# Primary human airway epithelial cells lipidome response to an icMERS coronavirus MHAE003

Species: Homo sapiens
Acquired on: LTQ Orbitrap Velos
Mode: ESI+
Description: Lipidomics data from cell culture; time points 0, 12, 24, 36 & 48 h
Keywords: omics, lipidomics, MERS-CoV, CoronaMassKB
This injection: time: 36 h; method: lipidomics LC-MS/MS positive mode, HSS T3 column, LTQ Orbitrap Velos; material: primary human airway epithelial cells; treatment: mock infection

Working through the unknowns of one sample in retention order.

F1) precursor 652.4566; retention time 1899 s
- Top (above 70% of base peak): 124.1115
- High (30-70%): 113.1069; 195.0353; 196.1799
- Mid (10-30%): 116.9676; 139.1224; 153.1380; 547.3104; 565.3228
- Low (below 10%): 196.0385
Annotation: Fragments with one fitting formula: 153.1380 C9H17N2+, 139.1224 C8H15N2+, 124.1115 C8H14N+, 113.1069 C6H13N2+. No confident formula. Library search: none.

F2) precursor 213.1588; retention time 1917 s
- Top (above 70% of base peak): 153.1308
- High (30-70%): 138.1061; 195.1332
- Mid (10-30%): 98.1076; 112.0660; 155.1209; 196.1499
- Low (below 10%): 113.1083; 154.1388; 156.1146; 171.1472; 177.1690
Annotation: The ion is C11H21N2O2+. A better scan would help confirm this. Some main peaks are unassigned, so the spectrum may be mixed.

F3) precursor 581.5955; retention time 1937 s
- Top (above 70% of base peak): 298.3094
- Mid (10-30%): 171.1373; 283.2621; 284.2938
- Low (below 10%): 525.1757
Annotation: Ranked ion formulas (unconfirmed): C37H77N2O2+, score 0.35. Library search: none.

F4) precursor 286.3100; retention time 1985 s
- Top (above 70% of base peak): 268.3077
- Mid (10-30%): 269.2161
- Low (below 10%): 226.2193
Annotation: Tentative composition C18H40NO+. A better scan would help confirm this.

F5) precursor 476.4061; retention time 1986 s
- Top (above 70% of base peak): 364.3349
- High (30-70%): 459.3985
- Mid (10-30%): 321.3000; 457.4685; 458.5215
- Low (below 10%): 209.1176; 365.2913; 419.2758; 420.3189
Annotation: Tentative composition C30H54NO3+. (p = 0.67).
Peaks:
  209.1176: C12H17O3+

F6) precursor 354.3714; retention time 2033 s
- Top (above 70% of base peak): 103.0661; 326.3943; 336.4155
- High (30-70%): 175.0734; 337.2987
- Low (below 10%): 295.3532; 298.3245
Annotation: Tentative composition C23H48NO+. A better scan would help confirm this. Some main peaks are unassigned, so the spectrum may be mixed.

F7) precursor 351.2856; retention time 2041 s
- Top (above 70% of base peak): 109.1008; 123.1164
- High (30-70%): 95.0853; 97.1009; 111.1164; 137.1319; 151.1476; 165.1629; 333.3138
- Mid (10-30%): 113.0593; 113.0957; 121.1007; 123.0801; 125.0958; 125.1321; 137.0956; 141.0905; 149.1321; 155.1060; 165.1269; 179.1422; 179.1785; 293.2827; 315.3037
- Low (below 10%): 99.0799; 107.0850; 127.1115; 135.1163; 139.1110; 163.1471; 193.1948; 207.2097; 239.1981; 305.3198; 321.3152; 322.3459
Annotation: Fragments with one fitting formula: 151.1476 C11H19+, 149.1321 C11H17+, 137.1319 C10H17+, 135.1163 C10H15+, 125.1321 C9H17+, 123.1164 C9H15+, 121.1007 C9H13+, 111.1164 C8H15+, 109.1008 C8H13+, 107.0850 C8H11+, 97.1009 C7H13+, 95.0853 C7H11+. Ranked ion formulas (unconfirmed): C22H39O3+, score 0.35. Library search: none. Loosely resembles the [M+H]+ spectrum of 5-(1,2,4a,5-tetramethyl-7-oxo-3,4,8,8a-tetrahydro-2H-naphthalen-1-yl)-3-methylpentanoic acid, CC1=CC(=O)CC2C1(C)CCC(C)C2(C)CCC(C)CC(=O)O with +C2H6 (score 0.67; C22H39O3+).

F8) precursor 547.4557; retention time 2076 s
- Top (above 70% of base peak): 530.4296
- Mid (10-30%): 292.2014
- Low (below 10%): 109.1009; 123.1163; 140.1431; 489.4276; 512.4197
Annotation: Mass differences fit NH3 to 530.4296. Ranked ion formulas (unconfirmed): C32H59N4O3+, score 0.83. Under C32H59N4O3+: main product ions: 530.4296 C32H56N3O3+, 512.4197 C32H54N3O2+, 292.2014 C16H26N3O2+, 140.1431 C9H18N+, 123.1163 C9H15+, 109.1009 C8H13+. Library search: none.

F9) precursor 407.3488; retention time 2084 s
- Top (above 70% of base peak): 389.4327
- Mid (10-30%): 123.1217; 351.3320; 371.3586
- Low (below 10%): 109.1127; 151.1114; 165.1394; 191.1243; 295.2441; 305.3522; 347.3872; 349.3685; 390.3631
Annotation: Tentative composition C24H48NaO3+. A better scan would help confirm this. Some main peaks are unassigned, so the spectrum may be mixed.

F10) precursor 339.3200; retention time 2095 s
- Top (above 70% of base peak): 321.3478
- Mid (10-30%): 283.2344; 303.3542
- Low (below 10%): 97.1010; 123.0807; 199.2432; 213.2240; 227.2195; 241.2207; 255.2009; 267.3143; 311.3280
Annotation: Fragments with one fitting formula: 123.0807 C8H11O+, 97.1010 C7H13+. No confident formula. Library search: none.

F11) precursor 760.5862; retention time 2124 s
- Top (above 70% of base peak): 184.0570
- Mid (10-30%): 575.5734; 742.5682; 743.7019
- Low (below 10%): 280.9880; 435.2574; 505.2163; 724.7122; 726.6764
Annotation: Tentative composition C42H83NO8P+. A better scan would help confirm this.

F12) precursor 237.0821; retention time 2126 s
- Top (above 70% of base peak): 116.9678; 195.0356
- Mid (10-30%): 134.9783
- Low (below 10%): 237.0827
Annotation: Likely calcium adduct ion: CaC8H21O3S+. (p = 0.93)

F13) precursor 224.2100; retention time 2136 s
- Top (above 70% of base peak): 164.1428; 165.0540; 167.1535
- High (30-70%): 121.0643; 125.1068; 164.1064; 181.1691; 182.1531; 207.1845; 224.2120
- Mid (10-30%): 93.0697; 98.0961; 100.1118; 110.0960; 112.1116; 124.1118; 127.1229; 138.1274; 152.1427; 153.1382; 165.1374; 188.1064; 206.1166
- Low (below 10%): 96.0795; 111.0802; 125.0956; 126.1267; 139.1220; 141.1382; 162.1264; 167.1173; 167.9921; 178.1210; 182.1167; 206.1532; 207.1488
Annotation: Ion C13H26N3+, likely [M+H]+ of C13H25N3; structure open. A better scan would help confirm this. (p = 0.71).
Peaks:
  93.0697: C7H9+
  96.0795: C6H10N+
  98.0961: C6H12N+
  100.1118: C6H14N+
  110.0960: C7H12N+
  112.1116: C7H14N+
  124.1118: C8H14N+
  125.1068: C7H13N2+
  126.1267: C8H16N+
  127.1229: C7H15N2+
  138.1274: C9H16N+
  139.1220: C8H15N2+
  141.1382: C8H17N2+
  152.1427: C10H18N+
  153.1382: C9H17N2+
  164.1428: C11H18N+
  165.1374: C10H17N2+
  167.1535: C10H19N2+
  181.1691: C11H21N2+
  207.1845: C13H23N2+
  224.2120: C13H26N3+ precursor

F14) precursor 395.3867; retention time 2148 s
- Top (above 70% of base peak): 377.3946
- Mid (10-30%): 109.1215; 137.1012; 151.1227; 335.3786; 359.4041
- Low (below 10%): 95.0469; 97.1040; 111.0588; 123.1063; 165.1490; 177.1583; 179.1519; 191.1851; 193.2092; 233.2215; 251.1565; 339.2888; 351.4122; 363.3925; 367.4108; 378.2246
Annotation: The ion is C26H51O2+. A better scan would help confirm this. Some main peaks are unassigned, so the spectrum may be mixed.

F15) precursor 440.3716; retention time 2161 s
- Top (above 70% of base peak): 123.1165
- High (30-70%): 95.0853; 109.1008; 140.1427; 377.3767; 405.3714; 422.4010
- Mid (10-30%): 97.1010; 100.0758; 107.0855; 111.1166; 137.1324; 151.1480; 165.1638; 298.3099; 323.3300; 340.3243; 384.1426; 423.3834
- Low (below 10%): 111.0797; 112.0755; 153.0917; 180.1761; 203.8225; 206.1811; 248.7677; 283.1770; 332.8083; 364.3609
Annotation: Tentative composition C26H50NO4+. (p = 0.77).
Peaks:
  95.0853: C7H11+
  97.1010: C7H13+
  100.0758: C5H10NO+
  107.0855: C8H11+
  109.1008: C8H13+
  111.0797: C7H11O+
  111.1166: C8H15+
  112.0755: C6H10NO+
  123.1165: C9H15+
  137.1324: C10H17+
  140.1427: C9H18N+
  151.1480: C11H19+
  153.0917: C9H13O2+
  165.1638: C12H21+
  298.3099: C19H40NO+
  323.3300: C22H43O+

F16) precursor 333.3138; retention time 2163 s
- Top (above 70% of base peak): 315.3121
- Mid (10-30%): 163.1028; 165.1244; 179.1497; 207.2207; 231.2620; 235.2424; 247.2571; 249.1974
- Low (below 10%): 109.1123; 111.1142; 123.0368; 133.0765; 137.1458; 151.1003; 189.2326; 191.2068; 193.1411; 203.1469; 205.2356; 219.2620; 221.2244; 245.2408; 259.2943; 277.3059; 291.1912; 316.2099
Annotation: The ion is C23H41O+. A better scan would help confirm this. Some main peaks are unassigned, so the spectrum may be mixed.
